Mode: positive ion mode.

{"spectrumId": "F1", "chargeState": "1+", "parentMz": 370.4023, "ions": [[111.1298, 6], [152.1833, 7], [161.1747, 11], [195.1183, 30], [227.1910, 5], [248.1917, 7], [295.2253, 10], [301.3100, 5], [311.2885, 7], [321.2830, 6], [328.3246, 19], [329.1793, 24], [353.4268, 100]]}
Tentative composition C24H52NO+. A better scan would help confirm this. Some main peaks are unassigned, so the spectrum may be mixed. Observed at 66.4 min.

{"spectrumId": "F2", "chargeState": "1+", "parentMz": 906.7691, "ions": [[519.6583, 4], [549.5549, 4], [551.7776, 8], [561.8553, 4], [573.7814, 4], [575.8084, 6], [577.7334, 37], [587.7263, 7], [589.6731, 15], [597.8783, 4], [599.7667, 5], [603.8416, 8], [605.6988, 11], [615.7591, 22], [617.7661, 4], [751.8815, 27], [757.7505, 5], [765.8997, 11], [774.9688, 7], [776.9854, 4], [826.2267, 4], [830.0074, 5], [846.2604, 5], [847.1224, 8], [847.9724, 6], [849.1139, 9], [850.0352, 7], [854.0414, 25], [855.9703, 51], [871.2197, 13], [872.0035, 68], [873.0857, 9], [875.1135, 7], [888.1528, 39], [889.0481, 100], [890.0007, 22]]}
Reads as siloxane background ion. A better scan would help confirm this. Confidence 0.92. Observed at 66.5 min.

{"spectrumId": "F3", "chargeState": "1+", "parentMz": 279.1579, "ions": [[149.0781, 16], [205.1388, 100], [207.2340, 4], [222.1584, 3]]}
Ion formula C16H23O4+; adduct and structure open. A better scan would help confirm this. Some main peaks are unassigned, so the spectrum may be mixed. Observed at 66.5 min.

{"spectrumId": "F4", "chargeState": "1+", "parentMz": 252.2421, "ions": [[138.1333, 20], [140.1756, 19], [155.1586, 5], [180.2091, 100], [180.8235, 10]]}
Ion formula C15H30N3+; adduct and structure open. A better scan would help confirm this. Some main peaks are unassigned, so the spectrum may be mixed. Observed at 66.5 min.

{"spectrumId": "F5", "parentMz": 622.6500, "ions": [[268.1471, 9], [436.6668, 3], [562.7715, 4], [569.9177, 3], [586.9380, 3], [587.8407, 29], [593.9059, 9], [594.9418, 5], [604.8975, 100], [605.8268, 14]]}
Tentative composition C41H84NO2+. A better scan would help confirm this. Observed at 66.5 min.

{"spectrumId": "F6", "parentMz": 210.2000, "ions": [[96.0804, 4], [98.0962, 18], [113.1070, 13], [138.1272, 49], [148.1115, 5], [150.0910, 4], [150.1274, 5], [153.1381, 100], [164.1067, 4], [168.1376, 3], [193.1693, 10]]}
No annotation. Observed at 66.5 min.

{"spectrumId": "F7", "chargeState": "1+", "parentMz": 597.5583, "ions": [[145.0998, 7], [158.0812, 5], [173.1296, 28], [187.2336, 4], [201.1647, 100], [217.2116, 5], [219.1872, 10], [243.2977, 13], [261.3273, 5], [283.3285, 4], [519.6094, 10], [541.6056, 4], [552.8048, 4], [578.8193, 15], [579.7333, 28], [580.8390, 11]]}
Candidate ion formulas, none certain: C41H73O2+ (score 0.09, explains 23%). Observed at 66.5 min.

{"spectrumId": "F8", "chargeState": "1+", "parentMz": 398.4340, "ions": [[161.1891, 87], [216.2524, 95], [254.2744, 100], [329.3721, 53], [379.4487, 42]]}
Tentative composition C26H56NO+. Some main peaks are unassigned, so the spectrum may be mixed. Observed at 66.5 min.

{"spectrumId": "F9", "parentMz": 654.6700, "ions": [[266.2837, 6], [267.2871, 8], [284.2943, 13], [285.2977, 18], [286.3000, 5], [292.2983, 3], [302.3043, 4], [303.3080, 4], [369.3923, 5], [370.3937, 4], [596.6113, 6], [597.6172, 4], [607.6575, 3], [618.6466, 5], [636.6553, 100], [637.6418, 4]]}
Reads as inorganic or metal-containing ion. A better scan would help confirm this. Confidence 0.78. Observed at 66.5 min.

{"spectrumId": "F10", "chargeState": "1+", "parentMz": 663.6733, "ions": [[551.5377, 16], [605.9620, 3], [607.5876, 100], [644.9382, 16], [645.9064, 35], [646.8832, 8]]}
Reads as inorganic or metal-containing ion. Confidence 0.80. Observed at 66.6 min.

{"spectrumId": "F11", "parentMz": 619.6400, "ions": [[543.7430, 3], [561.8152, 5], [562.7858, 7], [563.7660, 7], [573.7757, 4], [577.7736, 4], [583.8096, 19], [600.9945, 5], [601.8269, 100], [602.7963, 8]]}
Ion formula C42H83O2+; adduct and structure open. A better scan would help confirm this. Observed at 66.6 min.

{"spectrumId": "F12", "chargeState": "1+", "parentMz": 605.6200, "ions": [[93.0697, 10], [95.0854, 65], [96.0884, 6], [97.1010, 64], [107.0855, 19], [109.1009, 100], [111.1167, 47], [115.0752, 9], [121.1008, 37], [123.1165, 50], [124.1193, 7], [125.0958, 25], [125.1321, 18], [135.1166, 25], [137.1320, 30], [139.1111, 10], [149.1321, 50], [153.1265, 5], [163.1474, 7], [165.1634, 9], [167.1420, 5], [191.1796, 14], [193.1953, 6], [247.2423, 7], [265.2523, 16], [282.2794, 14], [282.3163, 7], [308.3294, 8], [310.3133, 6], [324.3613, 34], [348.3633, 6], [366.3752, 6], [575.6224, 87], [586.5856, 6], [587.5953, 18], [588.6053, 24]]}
Small ions: 165.1634 C12H21+, 163.1474 C12H19+, 149.1321 C11H17+, 137.1320 C10H17+, 135.1166 C10H15+, 125.1321 C9H17+, 123.1165 C9H15+, 121.1008 C9H13+, 111.1167 C8H15+, 109.1009 C8H13+, 107.0855 C8H11+, 97.1010 C7H13+, 95.0854 C7H11+, 93.0697 C7H9+. Observed at 66.6 min.

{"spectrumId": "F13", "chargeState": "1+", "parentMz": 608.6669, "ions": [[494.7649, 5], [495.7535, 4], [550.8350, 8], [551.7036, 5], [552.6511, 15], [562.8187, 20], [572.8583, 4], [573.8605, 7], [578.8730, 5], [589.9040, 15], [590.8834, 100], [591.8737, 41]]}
Tentative composition C41H86NO+. A better scan would help confirm this. Observed at 66.6 min.

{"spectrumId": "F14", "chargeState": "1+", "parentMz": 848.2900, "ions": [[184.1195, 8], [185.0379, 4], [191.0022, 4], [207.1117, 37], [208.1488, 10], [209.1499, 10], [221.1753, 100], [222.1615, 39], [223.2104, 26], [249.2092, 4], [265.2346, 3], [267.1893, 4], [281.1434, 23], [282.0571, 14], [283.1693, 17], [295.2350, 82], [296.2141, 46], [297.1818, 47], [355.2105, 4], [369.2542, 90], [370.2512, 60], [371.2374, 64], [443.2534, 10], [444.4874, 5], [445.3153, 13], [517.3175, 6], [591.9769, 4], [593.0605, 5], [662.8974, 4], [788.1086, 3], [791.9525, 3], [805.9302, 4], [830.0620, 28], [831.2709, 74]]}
Reads as siloxane background ion. A better scan would help confirm this. Confidence 0.93. Observed at 66.7 min.

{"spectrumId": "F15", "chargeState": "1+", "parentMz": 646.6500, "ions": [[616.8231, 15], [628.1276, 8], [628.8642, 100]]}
Tentative composition C43H84NO2+. A better scan would help confirm this. Some main peaks are unassigned, so the spectrum may be mixed. Observed at 66.7 min.

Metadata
Species: Homo sapiens
Acquired on: LTQ Orbitrap Velos
This injection: time: 24 h; treatment: icMERS-CoV infection; method: lipidomics LC-MS/MS positive mode, HSS T3 column, LTQ Orbitrap Velos; material: primary human airway epithelial cells
Dataset: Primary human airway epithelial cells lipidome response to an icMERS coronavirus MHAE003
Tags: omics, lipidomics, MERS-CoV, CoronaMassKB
